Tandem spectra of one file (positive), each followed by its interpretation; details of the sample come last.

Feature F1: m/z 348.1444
{"msms": [[107.0495, 999, "C7H7O+"], [195.0653, 968, "C10H11O4+"], [153.0546, 950, "C8H9O3+"], [70.0658, 931, "C4H8N+"], [169.0496, 730, "C8H9O4+"], [140.0706, 676, "C7H10NO2+"], [154.0582, 620], [139.0391, 491, "C7H7O3+"], [109.0651, 466, "C7H9O+"], [108.0526, 460]]}
Call: C18H22NO6+; most likely C18H21NO6 as [M+H]+. No structure assigned. Elutes at 8.9 min.

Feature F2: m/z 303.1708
{"msms": [[257.1649, 999, "C16H21N2O+"], [200.1072, 617, "C13H14NO+"], [303.1703, 459, "C17H23N2O3+ precursor"], [86.0970, 364, "C5H12N+"], [116.0709, 339, "C5H10NO2+"], [162.0761, 310], [96.0449, 275, "C5H6NO+"], [84.0450, 271, "C4H6NO+"], [104.0710, 257, "C4H10NO2+"], [172.0970, 213, "C8H14NO3+"]]}
Call: Ion formula probably C17H23N2O3+. A better scan would help confirm this. Elutes at 8.9 min.

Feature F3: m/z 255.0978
{"msms": [[101.0601, 999, "C5H9O2+"], [138.0913, 545, "C8H12NO+"], [162.0549, 545, "C9H8NO2+"], [170.0599, 338], [72.0814, 299, "C4H10N+"], [238.0708, 288, "C11H12NO5+"], [156.0654, 278, "C7H10NO3+"], [223.0717, 263, "C10H11N2O4+"], [96.0448, 248, "C5H6NO+"], [180.0654, 190, "C9H10NO3+"]]}
Call: Ion formula probably C11H15N2O5+. Elutes at 9.0 min.

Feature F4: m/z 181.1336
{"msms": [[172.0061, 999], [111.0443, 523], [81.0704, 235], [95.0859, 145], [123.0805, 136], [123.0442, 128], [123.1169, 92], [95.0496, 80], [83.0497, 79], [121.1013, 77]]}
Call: C10H17N2O+; most likely C10H16N2O as [M+H]+. No structure assigned. Much of the strong signal is not assigned to this ion. Elutes at 9.0 min.

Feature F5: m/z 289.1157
{"msms": [[289.1161, 999, "C13H18N2NaO4+ precursor"], [230.0894, 610], [261.1209, 552, "C12H18N2NaO3+"], [86.0970, 547, "C5H12N+"], [184.0850, 391, "C8H12N2O3+•"], [90.0555, 369, "C3H8NO2+"], [106.0502, 358, "C3H8NO3+"], [172.0970, 299, "C8H14NO3+"], [91.0547, 263, "C7H7+"], [104.0346, 261, "C3H6NO3+"]]}
Call: Ion formula probably C13H18N2NaO4+. Another ion of the same compound would help confirm this. Elutes at 9.0 min.

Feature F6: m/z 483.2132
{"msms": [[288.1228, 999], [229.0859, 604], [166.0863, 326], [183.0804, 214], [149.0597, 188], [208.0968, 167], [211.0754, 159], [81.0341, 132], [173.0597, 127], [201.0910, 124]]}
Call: Formula candidates: C26H31N2O7+, score 0.52. Top candidate: [M+H]+ of C26H30N2O7. Under C26H31N2O7+: main product ions: 288.1228 C16H18NO4+, 229.0859 C14H13O3+, 211.0754 C14H11O2+, 208.0968 C11H14NO3+, 201.0910 C13H13O2+, 183.0804 C13H11O+, 173.0597 C11H9O2+, 166.0863 C9H12NO2+, 149.0597 C9H9O2+, 81.0341 C5H5O+. Elutes at 9.0 min.

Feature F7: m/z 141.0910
{"msms": [[95.0859, 999, "C7H11+"], [85.0653, 714, "C5H9O+"], [123.0442, 443], [123.0805, 244, "C8H11O+"], [81.0704, 232, "C6H9+"], [141.0909, 192, "C8H13O2+ precursor"], [95.0496, 147, "C6H7O+"], [113.0963, 91, "C7H13O+"], [93.0703, 81, "C7H9+"], [81.0341, 71, "C5H5O+"]]}
Call: C8H13O2+; most likely C8H12O2 as [M+H]+. No structure assigned. Elutes at 9.0 min.

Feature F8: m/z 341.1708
{"msms": [[264.1229, 999, "C14H18NO4+"], [306.1334, 776, "C16H20NO5+"], [236.1280, 434, "C13H18NO3+"], [288.1227, 376, "C16H18NO4+"], [238.1436, 371, "C13H20NO3+"], [178.1226, 334, "C11H16NO+"], [281.1494, 269, "C14H21N2O4+"], [180.0654, 264, "C9H10NO3+"], [278.1385, 222, "C15H20NO4+"], [263.1389, 207, "C14H19N2O3+"]]}
Call: Ion formula probably C16H25N2O6+. Elutes at 9.0 min.

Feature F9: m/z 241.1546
{"msms": [[86.0970, 999, "C5H12N+"], [172.0062, 919], [183.0223, 696], [183.1129, 582, "C9H15N2O2+"], [120.0810, 335, "C8H10N+"], [98.0241, 246, "C4H4NO2+"], [70.0658, 229, "C4H8N+"], [197.1284, 170, "C10H17N2O2+"], [129.1023, 168, "C6H13N2O+"], [84.0450, 149, "C4H6NO+"]]}
Call: Ion formula probably C12H21N2O3+. A better scan would help confirm this. Elutes at 9.0 min.

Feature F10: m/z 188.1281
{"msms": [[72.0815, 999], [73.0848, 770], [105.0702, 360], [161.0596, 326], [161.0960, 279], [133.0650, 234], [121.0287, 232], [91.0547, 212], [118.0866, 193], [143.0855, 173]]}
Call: C9H18NO3+; most likely C9H17NO3 as [M+H]+. No structure assigned. Much of the strong signal is not assigned to this ion. Elutes at 9.1 min.

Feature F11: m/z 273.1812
{"msms": [[91.0547, 999, "C7H7+"], [105.0701, 862, "C8H9+"], [86.0606, 838, "C4H8NO+"], [133.1013, 835, "C10H13+"], [125.0235, 718, "C6H5O3+"], [119.0858, 713, "C9H11+"], [93.0704, 702, "C7H9+"], [81.0705, 634, "C6H9+"], [147.1168, 590, "C11H15+"], [95.0860, 547, "C7H11+"]]}
Call: C13H25N2O4+; most likely C13H24N2O4 as [M+H]+. No structure assigned. Another ion of the same compound would help confirm this. Elutes at 9.1 min.

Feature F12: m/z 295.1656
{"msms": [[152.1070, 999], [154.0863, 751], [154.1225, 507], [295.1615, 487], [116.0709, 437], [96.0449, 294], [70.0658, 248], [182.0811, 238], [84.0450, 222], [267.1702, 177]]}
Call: Mass differences fit CO to 267.1702. Low-mass fragments fit 154.1225 C9H16NO+, 154.0863 C8H12NO2+, 152.1070 C9H14NO+, 116.0709 C5H10NO2+, 96.0449 C5H6NO+, 84.0450 C4H6NO+. Formula candidates: C15H23N2O4+, score 0.31. Elutes at 9.1 min.

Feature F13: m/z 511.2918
{"msms": [[120.0810, 999, "C8H10N+"], [72.0815, 962, "C4H10N+"], [121.0844, 546], [220.1526, 299], [219.1492, 274, "C13H19N2O+"], [73.0848, 251], [248.1474, 228], [247.1441, 152, "C14H19N2O2+"], [266.1579, 132], [249.1499, 129, "C15H21O3+"]]}
Call: Ion formula probably C28H39N4O5+. Elutes at 9.1 min.

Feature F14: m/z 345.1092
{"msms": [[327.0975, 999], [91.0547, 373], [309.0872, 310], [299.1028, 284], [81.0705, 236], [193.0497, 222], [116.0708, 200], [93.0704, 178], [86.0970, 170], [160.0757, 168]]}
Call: Low-mass fragments fit 160.0757 C10H10NO+, 116.0708 C5H10NO2+, 93.0704 C7H9+, 91.0547 C7H7+, 86.0970 C5H12N+, 81.0705 C6H9+. Elutes at 9.1 min.

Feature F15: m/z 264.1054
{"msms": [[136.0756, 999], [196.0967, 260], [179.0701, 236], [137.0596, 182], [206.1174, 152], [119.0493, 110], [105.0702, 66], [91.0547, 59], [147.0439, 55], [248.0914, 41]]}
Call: Formula candidates: C14H18NO2S+, score 0.79. Top candidate: [M+H]+ of C14H17NO2S. Under C14H18NO2S+: main product ions: 206.1174 C12H16NO2+, 147.0439 C9H7O2+, 137.0596 C8H9O2+, 136.0756 C8H10NO+, 119.0493 C8H7O+, 105.0702 C8H9+, 91.0547 C7H7+. Elutes at 9.2 min.

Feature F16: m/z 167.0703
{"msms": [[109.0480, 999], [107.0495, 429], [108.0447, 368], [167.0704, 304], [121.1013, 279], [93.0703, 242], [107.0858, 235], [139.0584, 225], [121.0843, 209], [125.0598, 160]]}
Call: C9H11O3+; most likely C9H10O3 as [M+H]+. No structure assigned. Much of the strong signal is not assigned to this ion. Elutes at 9.2 min.

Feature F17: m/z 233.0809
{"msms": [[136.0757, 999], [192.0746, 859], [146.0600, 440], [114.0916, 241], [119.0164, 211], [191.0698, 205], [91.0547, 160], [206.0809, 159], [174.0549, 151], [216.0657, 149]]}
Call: Reads as calcium adduct ion (CaC7H17N2O4+). Elutes at 9.2 min.

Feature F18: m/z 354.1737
{"msms": [[137.0597, 999, "C8H9O2+"], [138.0631, 770], [233.1535, 404, "C15H21O2+"], [154.0862, 323, "C8H12NO2+"], [354.1724, 256, "C18H28NO4S+ precursor"], [155.0898, 254, "C9H15S+"], [109.1015, 249, "C8H13+"], [172.0967, 223, "C8H14NO3+"], [173.1003, 206, "C9H17OS+"], [86.0969, 136, "C5H12N+"]]}
Call: Ion formula probably C18H28NO4S+. Elutes at 9.3 min.

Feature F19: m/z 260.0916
{"msms": [[260.0917, 999, "C14H14NO4+ precursor"], [230.0810, 273, "C13H12NO3+"], [216.1227, 106], [242.0808, 104, "C14H12NO3+"], [215.0575, 96, "C12H9NO3+•"], [214.0862, 77, "C13H12NO2+"], [124.0394, 73, "C6H6NO2+"], [199.0626, 73, "C12H9NO2+•"], [200.0703, 61, "C12H10NO2+"], [227.0574, 48, "C13H9NO3+•"]]}
Call: C14H14NO4+; most likely C14H13NO4 as [M+H]+. No structure assigned. Elutes at 9.3 min.

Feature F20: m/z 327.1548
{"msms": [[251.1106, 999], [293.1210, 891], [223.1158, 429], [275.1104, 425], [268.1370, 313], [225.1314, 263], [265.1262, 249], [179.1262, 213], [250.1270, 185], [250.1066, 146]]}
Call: Not annotated. Elutes at 9.3 min.

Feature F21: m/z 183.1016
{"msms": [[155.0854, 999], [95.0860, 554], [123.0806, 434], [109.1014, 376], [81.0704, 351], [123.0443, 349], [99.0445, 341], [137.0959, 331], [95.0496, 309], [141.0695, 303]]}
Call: Mass differences fit CH2O2 to 137.0959, C2H4O2 to 123.0806, C2H2O3 to 109.1014. Low-mass fragments fit 137.0959 C9H13O+, 123.0806 C8H11O+, 123.0443 C7H7O2+, 109.1014 C8H13+, 99.0445 C5H7O2+, 95.0860 C7H11+, 95.0496 C6H7O+, 81.0704 C6H9+. Elutes at 9.3 min.

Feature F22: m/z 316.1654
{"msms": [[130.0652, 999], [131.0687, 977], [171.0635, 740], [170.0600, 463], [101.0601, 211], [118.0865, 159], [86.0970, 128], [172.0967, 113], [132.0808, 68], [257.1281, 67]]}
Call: Low-mass fragments fit 172.0967 C8H14NO3+, 132.0808 C9H10N+, 130.0652 C9H8N+, 118.0865 C5H12NO2+, 101.0601 C5H9O2+, 86.0970 C5H12N+. Elutes at 9.3 min.

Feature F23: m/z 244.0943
{"msms": [[144.0655, 999, "C6H10NO3+"], [228.1018, 905], [130.0499, 699, "C5H8NO3+"], [162.0913, 547, "C10H12NO+"], [86.0969, 531, "C5H12N+"], [200.1069, 442], [120.0809, 357, "C8H10N+"], [70.0658, 266, "C4H8N+"], [121.0843, 243], [176.1068, 225, "C11H14NO+"]]}
Call: C12H15NNaO3+; most likely C12H15NO3 as [M+Na]+. No structure assigned. Another ion of the same compound would help confirm this. Elutes at 9.4 min.

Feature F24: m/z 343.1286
{"msms": [[283.1075, 999, "C16H15N2O3+"], [149.0709, 589, "C8H9N2O+"], [121.0650, 464, "C8H9O+"], [311.1024, 428, "C17H15N2O4+"], [107.0495, 342, "C7H7O+"], [148.0392, 245, "C8H6NO2+"], [120.0446, 238, "C7H6NO+"], [148.0756, 231, "C9H10NO+"], [86.0969, 197, "C5H12N+"], [116.0708, 128, "C5H10NO2+"]]}
Call: C18H19N2O5+; most likely C18H18N2O5 as [M+H]+. No structure assigned. Elutes at 9.4 min.

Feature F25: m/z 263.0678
{"msms": [[109.0651, 999, "C7H9O+"], [105.0702, 727, "C8H9+"], [79.0548, 701, "C6H7+"], [151.0753, 688, "C9H11O2+"], [95.0860, 577, "C7H11+"], [123.0806, 496, "C8H11O+"], [91.0547, 330, "C7H7+"], [81.0704, 260, "C6H9+"], [113.0001, 236, "CH6O4P+"], [107.0859, 209, "C8H11+"]]}
Call: Ion formula probably C10H16O6P+. Elutes at 9.4 min.
Structure candidates for C10H15O6P [M+H]+, most likely first: 0.13 COP1(=O)OCC2COC(=O)C2=C(C(C)C)O1 | 0.03 CCCC1=C2C(=O)OCC2COP(=O)(OC)O1 | 0.84 not listed

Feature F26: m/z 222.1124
{"msms": [[164.0705, 999, "C9H10NO2+"], [120.0810, 564, "C8H10N+"], [164.0165, 400], [108.0448, 396, "C6H6NO+"], [121.0844, 243], [122.0879, 195], [192.0655, 186, "C10H10NO3+"], [206.1172, 179], [196.1525, 167], [178.0496, 164, "C9H8NO3+"]]}
Call: C12H16NO3+; most likely C12H15NO3 as [M+H]+. No structure assigned. Elutes at 9.4 min.

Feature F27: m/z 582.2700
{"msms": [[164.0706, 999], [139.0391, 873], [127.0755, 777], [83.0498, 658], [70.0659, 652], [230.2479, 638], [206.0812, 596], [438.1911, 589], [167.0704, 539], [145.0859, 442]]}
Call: Formula candidates: C32H40NO9+, score 0.69. Under C32H40NO9+: fragment formulas: 438.1911 C25H28NO6+, 206.0812 C11H12NO3+, 167.0704 C9H11O3+, 164.0706 C9H10NO2+, 145.0859 C7H13O3+, 139.0391 C7H7O3+, 127.0755 C7H11O2+, 83.0498 C5H7O+, 70.0659 C4H8N+. Elutes at 9.4 min.

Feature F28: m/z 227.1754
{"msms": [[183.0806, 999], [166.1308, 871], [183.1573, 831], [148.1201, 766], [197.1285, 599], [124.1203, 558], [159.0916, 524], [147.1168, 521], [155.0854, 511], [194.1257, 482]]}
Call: Ion formula C12H23N2O2+; adduct and structure open. A better scan would help confirm this. Elutes at 9.4 min.

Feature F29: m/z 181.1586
{"msms": [[81.0703, 999, "C6H9+"], [123.1167, 661, "C9H15+"], [124.1201, 527], [95.0858, 517, "C7H11+"], [148.1199, 307], [115.0947, 300], [99.0443, 299], [82.0736, 264], [85.0652, 264, "C5H9O+"], [123.0804, 261, "C8H11O+"]]}
Call: C12H21O+; most likely C12H20O as [M+H]+. No structure assigned. Elutes at 9.4 min.
Structure candidates for C12H20O [M+H]+, most likely first: 0.24 2,4-Dodecadienal, CCCCCCCC=CC=CC=O | 0.15 2-trans-6-cis-Dodecadienal, CCCCCC=CCCC=CC=O | 0.04 dodeca-5,7-dienal, CCCCC=CC=CCCCC=O | 0.57 not listed

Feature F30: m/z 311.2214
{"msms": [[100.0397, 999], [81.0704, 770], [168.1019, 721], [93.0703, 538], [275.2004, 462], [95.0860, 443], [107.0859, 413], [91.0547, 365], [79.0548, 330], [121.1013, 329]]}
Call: Mass differences fit 2 H2O to 275.2004. Low-mass fragments fit 121.1013 C9H13+, 107.0859 C8H11+, 100.0397 C4H6NO2+, 95.0860 C7H11+, 93.0703 C7H9+, 91.0547 C7H7+, 81.0704 C6H9+, 79.0548 C6H7+. Elutes at 9.5 min.

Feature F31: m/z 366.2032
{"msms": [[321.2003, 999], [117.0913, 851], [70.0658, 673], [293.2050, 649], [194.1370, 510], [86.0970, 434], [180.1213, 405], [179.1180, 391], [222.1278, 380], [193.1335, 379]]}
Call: Low-mass fragments fit 117.0913 C6H13O2+, 86.0970 C5H12N+. Elutes at 9.5 min.

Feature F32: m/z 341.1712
{"msms": [[152.1433, 999, "C10H18N+"], [81.0705, 976, "C6H9+"], [95.0860, 693, "C7H11+"], [93.0703, 607, "C7H9+"], [91.0547, 559, "C7H7+"], [79.0548, 517, "C6H7+"], [105.0702, 516, "C8H9+"], [198.1487, 491, "C11H20NO2+"], [107.0858, 490, "C8H11+"], [88.0762, 470, "C4H10NO+"]]}
Call: C16H25N2O6+; most likely C16H24N2O6 as [M+H]+. No structure assigned. A better scan would help confirm this. Elutes at 9.5 min.
Structure candidates for C16H24N2O6 [M+H]+, most likely first: 0.23 Pirisudanol, Cc1ncc(COC(=O)CCC(=O)OCCN(C)C)c(CO)c1O | 0.77 not listed

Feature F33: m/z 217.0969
{"msms": [[217.0980, 999, "C12H13N2O2+ precursor"], [202.0738, 498, "C11H10N2O2+•"], [189.0545, 243], [161.0596, 130, "C10H9O2+"], [174.0789, 88, "C10H10N2O+•"], [105.0339, 81, "C7H5O+"], [91.0547, 76, "C7H7+"], [157.1010, 70], [119.0494, 70, "C8H7O+"], [199.1481, 69]]}
Call: C12H13N2O2+; most likely C12H12N2O2 as [M+H]+. No structure assigned. A better scan would help confirm this. Elutes at 9.5 min.

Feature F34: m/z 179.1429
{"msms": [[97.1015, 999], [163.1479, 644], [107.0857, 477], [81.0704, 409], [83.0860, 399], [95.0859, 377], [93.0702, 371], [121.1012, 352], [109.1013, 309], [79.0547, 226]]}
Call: Low-mass fragments fit 121.1012 C9H13+, 109.1013 C8H13+, 107.0857 C8H11+, 97.1015 C7H13+, 95.0859 C7H11+, 93.0702 C7H9+, 83.0860 C6H11+, 81.0704 C6H9+, 79.0547 C6H7+. Elutes at 9.5 min.

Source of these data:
Source given for the study: Streptomyces
Instrument: Q Exactive
Extract: methanol
Genotype: wild type
Project: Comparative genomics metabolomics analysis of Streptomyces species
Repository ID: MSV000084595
